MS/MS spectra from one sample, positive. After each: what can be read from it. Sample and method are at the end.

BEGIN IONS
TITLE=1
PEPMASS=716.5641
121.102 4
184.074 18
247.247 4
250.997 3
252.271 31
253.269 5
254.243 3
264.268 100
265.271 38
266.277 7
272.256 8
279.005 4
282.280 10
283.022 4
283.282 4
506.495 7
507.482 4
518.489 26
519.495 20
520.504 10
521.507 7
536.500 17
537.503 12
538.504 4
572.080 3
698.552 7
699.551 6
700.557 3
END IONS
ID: Likely the lipid HexCer 34:1;O3 (C40H77NO9, [M+H]+). RT = 769 s.
Peaks: 184.074: C12H10NO+ | 264.268: C18H34N+ | 272.256: C16H34NO2+ | 506.495: C33H64NO2+ | 518.489: C34H64NO2+ (loss of C6H14O7) | 519.495: C38H63+ (loss of C2H15NO9) | 520.504: C34H66NO2+ (loss of C6H12O7) | 521.507: C38H65+ (loss of C2H13NO9) | 536.500: C34H66NO3+ (loss of C6H12O6) | 537.503: C38H65O+ (loss of C2H13NO8) | 698.552: C40H76NO8+ (loss of H2O)

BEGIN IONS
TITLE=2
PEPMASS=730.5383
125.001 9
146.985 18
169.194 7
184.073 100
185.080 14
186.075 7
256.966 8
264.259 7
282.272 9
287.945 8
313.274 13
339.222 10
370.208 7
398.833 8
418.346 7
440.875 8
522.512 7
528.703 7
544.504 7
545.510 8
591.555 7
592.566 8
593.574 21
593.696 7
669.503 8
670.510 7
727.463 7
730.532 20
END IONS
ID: Likely formula C40H76NO8P ([M+H]+, ion C40H77NO8P+). RT = 779 s.
Peaks: 169.194: C12H25+ | 184.073: C5H15NO4P+ | 185.080: C9H13O4+ | 313.274: C19H37O3+ | 418.346: C23H49NO3P+ | 545.510: C33H69O5+ (loss of C7H8NO3P) | 592.566: C38H74NO3+ (loss of C2H3O5P) | 670.510: C38H73NO6P+ (loss of C2H4O2) | 730.532: C40H77NO8P+ precursor

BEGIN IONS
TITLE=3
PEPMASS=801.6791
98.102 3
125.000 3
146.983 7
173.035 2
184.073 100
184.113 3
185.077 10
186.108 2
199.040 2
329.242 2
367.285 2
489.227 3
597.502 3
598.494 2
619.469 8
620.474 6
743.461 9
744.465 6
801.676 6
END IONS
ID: Likely the lipid SM 41:1;O2 (C46H93N2O6P, [M+H]+). RT = 780 s.
Peaks: 146.983: C4H4O4P+ | 184.073: C5H15NO4P+ | 801.676: C46H94N2O6P+ precursor

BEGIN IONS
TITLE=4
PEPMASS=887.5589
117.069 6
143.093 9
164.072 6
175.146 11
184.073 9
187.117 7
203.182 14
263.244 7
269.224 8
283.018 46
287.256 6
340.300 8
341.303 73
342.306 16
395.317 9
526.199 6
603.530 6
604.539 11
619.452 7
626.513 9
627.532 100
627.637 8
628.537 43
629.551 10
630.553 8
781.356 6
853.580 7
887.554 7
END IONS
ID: Tentatively the lipid PI 38:4 (C47H83O13P, [M+H]+). This scan alone may not settle the call. RT = 784 s.
Peaks: 117.069: C9H9+ | 269.224: C20H29+ | 287.256: C17H35O3+ | 341.303: C21H41O3+ | 395.317: C24H43O4+ | 603.530: C39H71O4+ | 604.539: C39H72O4+• | 619.452: C37H63O7+ | 627.532: C41H71O4+ | 629.551: C41H73O4+ | 887.554: C47H84O13P+ precursor

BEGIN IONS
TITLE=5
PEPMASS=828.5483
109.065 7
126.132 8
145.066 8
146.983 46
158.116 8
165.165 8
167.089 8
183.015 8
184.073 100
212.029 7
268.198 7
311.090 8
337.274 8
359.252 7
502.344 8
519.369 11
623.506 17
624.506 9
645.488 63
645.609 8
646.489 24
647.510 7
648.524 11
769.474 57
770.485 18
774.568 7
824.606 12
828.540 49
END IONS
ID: Best ion formula, uncertain: C46H80NNaO8P+. RT = 787 s.
Peaks: 109.065: C7H9O+ | 146.983: C4H4O4P+ | 158.116: C8H16NO2+ | 212.029: C3H12NNaO6P+ | 337.274: C21H37O3+ | 502.344: C30H49NO3P+ | 769.474: C43H71NaO8P+ (loss of C3H9N) | 770.485: C43H72NaO8P+• | 828.540: C46H80NNaO8P+ precursor

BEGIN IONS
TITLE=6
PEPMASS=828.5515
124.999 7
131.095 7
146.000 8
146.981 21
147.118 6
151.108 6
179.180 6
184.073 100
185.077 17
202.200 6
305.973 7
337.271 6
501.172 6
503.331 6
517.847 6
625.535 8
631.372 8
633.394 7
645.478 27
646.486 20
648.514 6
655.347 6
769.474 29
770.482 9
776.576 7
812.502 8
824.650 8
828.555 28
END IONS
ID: Likely the lipid PC 40:9 (C48H78NO8P, [M+H]+). RT = 789 s.
Peaks: 124.999: C2H6O4P+ | 146.000: C4H5NO3P+ | 184.073: C5H15NO4P+ | 337.271: C21H37O3+ | 631.372: C36H56O7P+ (loss of C12H23NO) | 633.394: C36H58O7P+ (loss of C12H21NO) | 769.474: C45H70O8P+ (loss of C3H9N) | 828.555: C48H79NO8P+ precursor

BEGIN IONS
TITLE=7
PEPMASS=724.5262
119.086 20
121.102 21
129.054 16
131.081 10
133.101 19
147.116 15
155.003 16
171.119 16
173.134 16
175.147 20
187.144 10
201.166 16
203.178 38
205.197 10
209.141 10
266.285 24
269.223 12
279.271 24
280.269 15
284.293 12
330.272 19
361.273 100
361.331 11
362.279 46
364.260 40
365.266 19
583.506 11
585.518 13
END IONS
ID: Tentatively the lipid PE O-36:5 (C41H74NO7P, [M+H]+). RT = 805 s.
Peaks: 119.086: C9H11+ | 121.102: C9H13+ | 129.054: C6H9O3+ | 133.101: C10H13+ | 147.116: C11H15+ | 175.147: C13H19+ | 203.178: C15H23+ | 209.141: C12H19NO2+• | 266.285: C18H36N+ | 284.293: C18H38NO+ | 361.273: C23H37O3+ | 361.331: C21H45O4+ | 365.266: C22H37O4+ | 583.506: C39H67O3+ (loss of C2H8NO4P)

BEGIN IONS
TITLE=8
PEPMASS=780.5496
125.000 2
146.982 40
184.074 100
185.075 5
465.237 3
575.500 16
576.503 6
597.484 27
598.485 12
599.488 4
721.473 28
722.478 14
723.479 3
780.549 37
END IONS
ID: Best ion formula, uncertain: C42H80NNaO8P+. Class: Glycerophospholipids. RT = 809 s.
Peaks: 146.982: C2H5NaO4P+ | 721.473: C39H71NaO8P+ (loss of C3H9N) | 780.549: C42H80NNaO8P+ precursor

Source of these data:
Organism or sample type: Mus musculus
Acquired on: maXis
Study design: Control mouse dataset with aqueous (A) and organic (B) extraction fractions of numbered samples, plus chow, stool, control and QC samples. Runs are triplicate injections of each sample.
Preparation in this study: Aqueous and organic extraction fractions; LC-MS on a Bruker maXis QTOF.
Run details: extract: aqueous
Title: Mouse dataset
MassIVE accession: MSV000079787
